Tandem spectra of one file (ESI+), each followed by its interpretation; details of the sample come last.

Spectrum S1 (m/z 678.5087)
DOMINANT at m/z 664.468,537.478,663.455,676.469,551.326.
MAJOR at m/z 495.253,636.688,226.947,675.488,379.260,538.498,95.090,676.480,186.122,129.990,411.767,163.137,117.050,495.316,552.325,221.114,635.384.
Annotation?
Ion formula probably C36H73NO8P+. Retention 45.6 min.

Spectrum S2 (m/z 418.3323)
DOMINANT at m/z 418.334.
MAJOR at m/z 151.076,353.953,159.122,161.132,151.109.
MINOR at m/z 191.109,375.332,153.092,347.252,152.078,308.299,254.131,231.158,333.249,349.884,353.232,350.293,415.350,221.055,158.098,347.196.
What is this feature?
Ion formula probably C26H44NO3+. Much of the strong signal is not assigned to this ion. Retention 46.1 min.

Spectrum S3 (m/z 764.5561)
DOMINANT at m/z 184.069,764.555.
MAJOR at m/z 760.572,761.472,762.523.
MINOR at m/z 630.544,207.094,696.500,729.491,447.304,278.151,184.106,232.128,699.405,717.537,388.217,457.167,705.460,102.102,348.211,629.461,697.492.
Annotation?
Ion formula probably C44H79NO7P+. Retention 46.4 min.

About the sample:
Sample origin: Mus musculus
Mass spectrometer: maXis
Sample: material: feces
Dataset: Autism MIA mouse model 20140808
MassIVE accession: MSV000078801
